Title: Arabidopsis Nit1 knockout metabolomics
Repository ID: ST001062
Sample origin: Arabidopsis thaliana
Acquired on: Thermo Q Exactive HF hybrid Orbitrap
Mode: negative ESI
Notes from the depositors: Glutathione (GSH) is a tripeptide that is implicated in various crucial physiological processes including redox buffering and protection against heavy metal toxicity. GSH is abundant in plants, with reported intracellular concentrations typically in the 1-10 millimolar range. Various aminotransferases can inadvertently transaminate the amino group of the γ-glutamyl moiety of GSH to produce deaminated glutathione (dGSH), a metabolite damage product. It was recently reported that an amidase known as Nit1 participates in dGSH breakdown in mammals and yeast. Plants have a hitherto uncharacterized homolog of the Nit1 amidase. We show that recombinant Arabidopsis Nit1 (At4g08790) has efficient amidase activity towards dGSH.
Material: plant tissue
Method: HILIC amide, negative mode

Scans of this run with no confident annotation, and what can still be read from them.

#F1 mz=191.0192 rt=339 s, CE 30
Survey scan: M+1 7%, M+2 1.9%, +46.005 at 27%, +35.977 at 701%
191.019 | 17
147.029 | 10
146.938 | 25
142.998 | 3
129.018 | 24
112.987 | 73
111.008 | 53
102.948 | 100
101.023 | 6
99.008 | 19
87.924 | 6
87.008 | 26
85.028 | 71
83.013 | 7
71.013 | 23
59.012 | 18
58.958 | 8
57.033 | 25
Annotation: The ion is C6H7O7-.
Annotated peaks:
- 57.033 C3H5O- loss of C3H2O6
- 59.012 C2H3O2- loss of C4H4O5
- 71.013 C3H3O2- loss of C3H4O5
- 83.013 C4H3O2- loss of C2H4O5
- 85.028 C4H5O2- loss of C2H2O5
- 87.008 C3H3O3- loss of C3H4O4
- 99.008 C4H3O3- loss of C2H4O4
- 101.023 C4H5O3- loss of C2H2O4
- 111.008 C5H3O3- loss of CH4O4
- 112.987 C4HO4- loss of C2H6O3
- 129.018 C5H5O4- loss of CH2O3
- 147.029 C5H7O5- loss of CO2
- 191.019 precursor

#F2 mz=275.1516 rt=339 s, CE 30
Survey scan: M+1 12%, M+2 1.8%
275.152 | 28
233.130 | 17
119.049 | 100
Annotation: [M-H]- of C14H20N4O2, probably Coumaroyl agmatine, NC(N)=NCCCCNC(=O)C=Cc1ccc(O)cc1. Likely class: Cinnamic acids and derivatives.
Annotated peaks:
- 119.049 C8H7O- loss of C6H12N4O
- 233.130 C13H17N2O2- loss of CH2N2
- 275.152 precursor
Chance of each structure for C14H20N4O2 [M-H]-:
- Coumaroyl agmatine, NC(N)=NCCCCNC(=O)C=Cc1ccc(O)cc1 76%
- not listed 24%

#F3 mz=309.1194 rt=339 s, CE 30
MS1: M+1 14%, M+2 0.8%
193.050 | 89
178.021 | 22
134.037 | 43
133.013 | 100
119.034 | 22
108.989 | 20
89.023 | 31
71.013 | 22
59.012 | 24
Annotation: Best ion formula, uncertain: C12H21O9-. A better scan would help confirm this.
Annotated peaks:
- 59.012 C2H3O2-
- 71.013 C3H3O2-
- 89.023 C3H5O3-
- 119.034 C4H7O4- loss of C8H14O5
- 133.013 C4H5O5- loss of C8H16O4
- 193.050 C10H9O4- loss of C2H12O5

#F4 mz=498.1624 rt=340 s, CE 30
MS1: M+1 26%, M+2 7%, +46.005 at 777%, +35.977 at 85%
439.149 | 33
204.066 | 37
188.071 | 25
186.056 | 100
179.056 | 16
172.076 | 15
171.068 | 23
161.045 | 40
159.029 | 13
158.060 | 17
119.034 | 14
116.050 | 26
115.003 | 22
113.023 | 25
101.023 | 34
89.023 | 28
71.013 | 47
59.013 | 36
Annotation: C22H28NO12-; most likely C22H29NO12 as [M-H]-. No structure assigned.
Annotated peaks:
- 59.013 C2H3O2-
- 71.013 C3H3O2-
- 89.023 C3H5O3-
- 101.023 C4H5O3-
- 113.023 C5H5O3-
- 115.003 C4H3O4-
- 116.050 C8H6N-
- 119.034 C4H7O4-
- 158.060 C10H8NO-
- 159.029 C6H7O5-
- 161.045 C6H9O5-
- 172.076 C11H10NO-
- 179.056 C6H11O6-
- 186.056 C11H8NO2-
- 188.071 C11H10NO2-
- 204.066 C11H10NO3-
Chance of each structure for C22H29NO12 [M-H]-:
- COn1cc(CC2(O)C(=O)OC(C(CO)OC3OC(CO)C(O)C(O)C3O)C2O)c2ccccc21 14%
- O=C1OC(C(OC2OC(CO)C(O)C(O)C2O)C(O)CO)C(O)C1(O)Cc1c[nH]c2ccccc12 (in silico) 4%
- not listed 82%

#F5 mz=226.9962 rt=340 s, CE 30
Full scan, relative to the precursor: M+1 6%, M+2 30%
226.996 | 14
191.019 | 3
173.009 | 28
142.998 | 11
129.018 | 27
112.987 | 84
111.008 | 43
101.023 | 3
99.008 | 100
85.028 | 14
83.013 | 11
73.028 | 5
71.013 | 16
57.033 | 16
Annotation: C6H8ClO7-; most likely C6H9ClO7 as [M-H]-. No structure assigned.
Annotated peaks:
- 57.033 C3H5O- loss of C3H3ClO6
- 71.013 C3H3O2- loss of C3H5ClO5
- 73.028 C3H5O2- loss of C3H3ClO5
- 83.013 C4H3O2- loss of C2H5ClO5
- 85.028 C4H5O2- loss of C2H3ClO5
- 99.008 C4H3O3- loss of C2H5ClO4
- 111.008 C5H3O3- loss of CH5ClO4
- 112.987 C4HO4- loss of C2H7ClO3
- 129.018 C5H5O4- loss of CH3ClO3
- 142.998 C5H3O5- loss of CH5ClO2
- 173.009 C6H5O6- loss of H3ClO
- 226.996 precursor
Chance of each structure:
- O=C1OC(C(O)CO)C2(O)OC12O as [M+Cl]- 8%
- 5-[(1S)-1,2-dihydroxyethyl]-4-hydroperoxyoxolane-2,3-dione, O=C1OC(C(O)CO)C(OO)C1=O as [M+Cl]- 7%
- 5-[(1S)-1,2-dihydroxyethyl]-3,3-dihydroxyoxolane-2,4-dione, O=C1OC(C(O)CO)C(=O)C1(O)O as [M+Cl]- 6%
- O=C(O)C(O)C(O)C(Cl)C(O)C(=O)O as [M-H]- (in silico) 4%
- not listed 75%

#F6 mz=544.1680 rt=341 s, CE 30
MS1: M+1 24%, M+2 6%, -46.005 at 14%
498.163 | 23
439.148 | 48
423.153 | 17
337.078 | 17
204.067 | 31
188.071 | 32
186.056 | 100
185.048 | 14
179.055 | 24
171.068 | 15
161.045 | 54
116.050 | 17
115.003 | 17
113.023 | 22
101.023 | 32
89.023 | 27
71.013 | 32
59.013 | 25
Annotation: Best ion formula, uncertain: C23H30NO14-.
Annotated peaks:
- 59.013 C2H3O2-
- 71.013 C3H3O2-
- 89.023 C3H5O3-
- 101.023 C4H5O3-
- 113.023 C5H5O3-
- 115.003 C4H3O4-
- 116.050 C8H6N-
- 161.045 C6H9O5-
- 179.055 C6H11O6-
- 186.056 C11H8NO2-
- 188.071 C11H10NO2-
- 204.067 C11H10NO3-

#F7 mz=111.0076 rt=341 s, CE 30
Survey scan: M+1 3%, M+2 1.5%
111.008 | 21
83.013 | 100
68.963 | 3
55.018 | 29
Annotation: Best ion formula, uncertain: C5H3O3-.
Annotated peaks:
- 55.018 C3H3O- loss of C2O2
- 83.013 C4H3O2- loss of CO
- 111.008 precursor
Chance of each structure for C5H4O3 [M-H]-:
- 3-hydroxy-2H-pyran-2-one, O=c1occcc1O 14%
- not listed 86%

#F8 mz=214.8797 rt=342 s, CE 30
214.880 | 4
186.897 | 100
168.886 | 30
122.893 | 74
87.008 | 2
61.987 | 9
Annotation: Reads as inorganic or metal-containing ion.

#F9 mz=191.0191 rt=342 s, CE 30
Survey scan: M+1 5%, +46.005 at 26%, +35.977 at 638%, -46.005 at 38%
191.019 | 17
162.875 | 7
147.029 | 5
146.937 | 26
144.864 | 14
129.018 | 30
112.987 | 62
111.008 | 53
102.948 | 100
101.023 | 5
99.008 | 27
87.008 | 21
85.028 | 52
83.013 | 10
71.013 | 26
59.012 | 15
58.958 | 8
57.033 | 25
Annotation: The ion is C6H7O7-.
Annotated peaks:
- 57.033 C3H5O- loss of C3H2O6
- 59.012 C2H3O2- loss of C4H4O5
- 71.013 C3H3O2- loss of C3H4O5
- 83.013 C4H3O2- loss of C2H4O5
- 85.028 C4H5O2- loss of C2H2O5
- 87.008 C3H3O3- loss of C3H4O4
- 99.008 C4H3O3- loss of C2H4O4
- 101.023 C4H5O3- loss of C2H2O4
- 111.008 C5H3O3- loss of CH4O4
- 112.987 C4HO4- loss of C2H6O3
- 129.018 C5H5O4- loss of CH2O3
- 147.029 C5H7O5- loss of CO2
- 191.019 precursor

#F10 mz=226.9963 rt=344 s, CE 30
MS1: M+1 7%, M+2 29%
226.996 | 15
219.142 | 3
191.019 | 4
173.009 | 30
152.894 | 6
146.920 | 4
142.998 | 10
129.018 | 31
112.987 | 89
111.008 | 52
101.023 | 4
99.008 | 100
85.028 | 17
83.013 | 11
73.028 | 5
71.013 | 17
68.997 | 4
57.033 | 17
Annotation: C6H8ClO7-; most likely C6H9ClO7 as [M-H]-. No structure assigned.
Annotated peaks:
- 57.033 C3H5O- loss of C3H3ClO6
- 68.997 C3HO2- loss of C3H7ClO5
- 71.013 C3H3O2- loss of C3H5ClO5
- 73.028 C3H5O2- loss of C3H3ClO5
- 83.013 C4H3O2- loss of C2H5ClO5
- 85.028 C4H5O2- loss of C2H3ClO5
- 99.008 C4H3O3- loss of C2H5ClO4
- 111.008 C5H3O3- loss of CH5ClO4
- 112.987 C4HO4- loss of C2H7ClO3
- 129.018 C5H5O4- loss of CH3ClO3
- 142.998 C5H3O5- loss of CH5ClO2
- 173.009 C6H5O6- loss of H3ClO
- 226.996 precursor
Chance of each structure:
- O=C1OC(C(O)CO)C2(O)OC12O as [M+Cl]- 8%
- 5-[(1S)-1,2-dihydroxyethyl]-4-hydroperoxyoxolane-2,3-dione, O=C1OC(C(O)CO)C(OO)C1=O as [M+Cl]- 7%
- 5-[(1S)-1,2-dihydroxyethyl]-3,3-dihydroxyoxolane-2,4-dione, O=C1OC(C(O)CO)C(=O)C1(O)O as [M+Cl]- 6%
- O=C(O)C(O)C(O)C(Cl)C(O)C(=O)O as [M-H]- (in silico) 4%
- not listed 75%

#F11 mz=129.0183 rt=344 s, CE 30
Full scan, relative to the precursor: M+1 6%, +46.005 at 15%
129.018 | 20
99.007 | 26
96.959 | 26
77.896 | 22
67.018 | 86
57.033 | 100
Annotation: Best ion formula, uncertain: C5H5O4-.
Annotated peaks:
- 57.033 C3H5O- loss of C2O3
- 67.018 C4H3O- loss of CH2O3
- 99.007 C4H3O3- loss of CH2O
- 129.018 precursor

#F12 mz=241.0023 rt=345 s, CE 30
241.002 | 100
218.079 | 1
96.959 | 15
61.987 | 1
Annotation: C6H9O8S-; most likely C6H10O8S as [M-H]-. No structure assigned.
Annotated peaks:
- 96.959 HO4S- loss of C6H8O4
- 241.002 precursor
Chance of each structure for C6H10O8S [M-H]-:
- O=CC(OS(=O)(=O)O)C1OCC(O)C1O 6%
- O=CC(OS(=O)(=O)O)C1OC(CO)C1O 5%
- not listed 89%

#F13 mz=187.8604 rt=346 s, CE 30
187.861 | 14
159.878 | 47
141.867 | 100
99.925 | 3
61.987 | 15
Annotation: Reads as inorganic or metal-containing ion.

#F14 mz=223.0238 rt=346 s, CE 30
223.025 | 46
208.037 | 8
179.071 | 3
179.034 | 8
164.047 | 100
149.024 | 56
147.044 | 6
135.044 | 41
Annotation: C10H7O6-; most likely C10H8O6 as [M-H]-. No structure assigned. The spectrum may be mixed.

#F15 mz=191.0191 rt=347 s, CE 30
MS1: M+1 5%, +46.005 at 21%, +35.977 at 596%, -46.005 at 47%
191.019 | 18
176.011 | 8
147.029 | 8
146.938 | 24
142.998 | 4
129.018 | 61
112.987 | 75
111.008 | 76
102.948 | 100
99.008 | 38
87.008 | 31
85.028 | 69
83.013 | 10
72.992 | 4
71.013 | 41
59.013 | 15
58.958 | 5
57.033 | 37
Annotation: The ion is C6H7O7-.
Annotated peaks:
- 57.033 C3H5O- loss of C3H2O6
- 59.013 C2H3O2- loss of C4H4O5
- 71.013 C3H3O2- loss of C3H4O5
- 72.992 C2HO3- loss of C4H6O4
- 83.013 C4H3O2- loss of C2H4O5
- 85.028 C4H5O2- loss of C2H2O5
- 87.008 C3H3O3- loss of C3H4O4
- 99.008 C4H3O3- loss of C2H4O4
- 111.008 C5H3O3- loss of CH4O4
- 112.987 C4HO4- loss of C2H6O3
- 129.018 C5H5O4- loss of CH2O3
- 142.998 C5H3O5- loss of CH4O2
- 147.029 C5H7O5- loss of CO2
- 191.019 precursor

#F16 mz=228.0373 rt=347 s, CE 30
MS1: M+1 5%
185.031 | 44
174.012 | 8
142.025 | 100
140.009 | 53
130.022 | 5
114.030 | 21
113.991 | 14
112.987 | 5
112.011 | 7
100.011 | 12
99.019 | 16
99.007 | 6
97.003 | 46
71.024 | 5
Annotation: Best ion formula, uncertain: C6H6N5O5-.
Annotated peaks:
- 71.024 C2H3N2O- loss of C4H3N3O4
- 97.003 C3HN2O2- loss of C3H5N3O3
- 99.019 C3H3N2O2- loss of C3H3N3O3
- 114.030 C3H4N3O2- loss of C3H2N2O3
- 140.009 C4H2N3O3- loss of C2H4N2O2
- 142.025 C4H4N3O3- loss of C2H2N2O2
- 185.031 C5H5N4O4- loss of HNCO

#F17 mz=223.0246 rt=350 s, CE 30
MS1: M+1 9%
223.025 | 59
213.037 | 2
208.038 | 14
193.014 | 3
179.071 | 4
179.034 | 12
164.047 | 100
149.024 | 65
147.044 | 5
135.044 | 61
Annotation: C10H7O6-; most likely C10H8O6 as [M-H]-. No structure assigned.
Annotated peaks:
- 135.044 C8H7O2- loss of C2O4
- 149.024 C8H5O3- loss of C2H2O3
- 179.034 C9H7O4- loss of CO2
- 223.025 precursor

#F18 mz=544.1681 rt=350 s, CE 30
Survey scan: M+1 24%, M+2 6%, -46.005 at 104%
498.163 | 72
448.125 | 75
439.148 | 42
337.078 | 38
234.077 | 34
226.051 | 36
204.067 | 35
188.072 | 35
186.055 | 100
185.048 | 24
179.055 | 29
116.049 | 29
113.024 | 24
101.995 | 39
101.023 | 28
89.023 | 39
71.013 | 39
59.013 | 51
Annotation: Best ion formula, uncertain: C23H30NO14-.
Annotated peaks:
- 59.013 C2H3O2-
- 71.013 C3H3O2-
- 89.023 C3H5O3-
- 101.023 C4H5O3-
- 113.024 C5H5O3-
- 116.049 C8H6N-
- 179.055 C6H11O6-
- 186.055 C11H8NO2-
- 188.072 C11H10NO2-
- 204.067 C11H10NO3-
- 226.051 C13H8NO3-
- 234.077 C12H12NO4-
- 448.125 C21H22NO10- loss of C2H8O4

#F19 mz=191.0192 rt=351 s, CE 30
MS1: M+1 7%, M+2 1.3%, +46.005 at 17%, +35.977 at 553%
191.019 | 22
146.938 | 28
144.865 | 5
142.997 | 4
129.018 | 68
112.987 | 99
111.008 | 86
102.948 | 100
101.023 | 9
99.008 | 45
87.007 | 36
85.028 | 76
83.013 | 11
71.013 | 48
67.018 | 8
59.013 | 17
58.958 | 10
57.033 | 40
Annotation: The ion is C6H7O7-.
Annotated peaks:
- 57.033 C3H5O- loss of C3H2O6
- 59.013 C2H3O2- loss of C4H4O5
- 67.018 C4H3O- loss of C2H4O6
- 71.013 C3H3O2- loss of C3H4O5
- 83.013 C4H3O2- loss of C2H4O5
- 85.028 C4H5O2- loss of C2H2O5
- 87.007 C3H3O3- loss of C3H4O4
- 99.008 C4H3O3- loss of C2H4O4
- 101.023 C4H5O3- loss of C2H2O4
- 111.008 C5H3O3- loss of CH4O4
- 112.987 C4HO4- loss of C2H6O3
- 129.018 C5H5O4- loss of CH2O3
- 142.997 C5H3O5- loss of CH4O2
- 191.019 precursor

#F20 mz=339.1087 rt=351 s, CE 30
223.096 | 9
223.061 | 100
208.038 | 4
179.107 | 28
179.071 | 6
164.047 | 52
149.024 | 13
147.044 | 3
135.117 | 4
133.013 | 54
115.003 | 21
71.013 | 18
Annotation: C16H19O8-; most likely C16H20O8 as [M-H]-. No structure assigned. The spectrum may be mixed.
Annotated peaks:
- 71.013 C3H3O2-
- 115.003 C4H3O4-
- 133.013 C4H5O5-
- 135.117 C10H15-
- 149.024 C8H5O3- loss of C8H14O5
- 179.071 C10H11O3- loss of C6H8O5
- 179.107 C11H15O2- loss of C5H4O6
- 223.061 C11H11O5- loss of C5H8O3
- 223.096 C12H15O4- loss of C4H4O4

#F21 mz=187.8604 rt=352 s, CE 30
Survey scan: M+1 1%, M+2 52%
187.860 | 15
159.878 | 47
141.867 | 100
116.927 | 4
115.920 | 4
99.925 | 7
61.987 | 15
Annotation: Reads as inorganic or metal-containing ion.

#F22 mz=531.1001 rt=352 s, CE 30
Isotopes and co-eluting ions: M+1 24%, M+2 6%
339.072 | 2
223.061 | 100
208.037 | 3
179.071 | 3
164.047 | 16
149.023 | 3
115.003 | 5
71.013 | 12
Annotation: Formula candidates: C21H23O16-, score 0.63; C22H27O11S2-, score 0.08. Top candidate: [M-H]- of C21H24O16. Assuming C21H23O16-: assigned ions: 223.061 C11H11O5-, 115.003 C4H3O4-, 71.013 C3H3O2-.

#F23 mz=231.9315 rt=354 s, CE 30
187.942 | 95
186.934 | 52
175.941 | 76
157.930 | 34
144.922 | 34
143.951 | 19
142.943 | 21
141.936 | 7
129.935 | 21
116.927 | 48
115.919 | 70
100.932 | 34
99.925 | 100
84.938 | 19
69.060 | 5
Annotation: Reads as inorganic or metal-containing ion.

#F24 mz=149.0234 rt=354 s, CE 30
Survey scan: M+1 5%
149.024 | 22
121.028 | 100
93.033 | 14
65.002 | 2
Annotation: Best ion formula, uncertain: C8H5O3-.
Annotated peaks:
- 93.033 C6H5O- loss of C2O2
- 121.028 C7H5O2- loss of CO
- 149.024 precursor

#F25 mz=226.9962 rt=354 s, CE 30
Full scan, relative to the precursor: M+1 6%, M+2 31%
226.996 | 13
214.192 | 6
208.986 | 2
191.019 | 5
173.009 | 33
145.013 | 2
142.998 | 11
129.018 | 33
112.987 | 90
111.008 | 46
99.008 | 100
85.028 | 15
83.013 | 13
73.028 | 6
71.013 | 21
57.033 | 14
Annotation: C6H8ClO7-; most likely C6H9ClO7 as [M-H]-. No structure assigned.
Annotated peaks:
- 57.033 C3H5O- loss of C3H3ClO6
- 71.013 C3H3O2- loss of C3H5ClO5
- 73.028 C3H5O2- loss of C3H3ClO5
- 83.013 C4H3O2- loss of C2H5ClO5
- 85.028 C4H5O2- loss of C2H3ClO5
- 99.008 C4H3O3- loss of C2H5ClO4
- 111.008 C5H3O3- loss of CH5ClO4
- 112.987 C4HO4- loss of C2H7ClO3
- 129.018 C5H5O4- loss of CH3ClO3
- 142.998 C5H3O5- loss of CH5ClO2
- 173.009 C6H5O6- loss of H3ClO
- 191.019 C6H7O7- loss of HCl
- 226.996 precursor
Chance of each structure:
- O=C1OC(C(O)CO)C2(O)OC12O as [M+Cl]- 8%
- 5-[(1S)-1,2-dihydroxyethyl]-4-hydroperoxyoxolane-2,3-dione, O=C1OC(C(O)CO)C(OO)C1=O as [M+Cl]- 7%
- 5-[(1S)-1,2-dihydroxyethyl]-3,3-dihydroxyoxolane-2,4-dione, O=C1OC(C(O)CO)C(=O)C1(O)O as [M+Cl]- 6%
- O=C(O)C(O)C(O)C(Cl)C(O)C(=O)O as [M-H]- (in silico) 4%
- not listed 75%
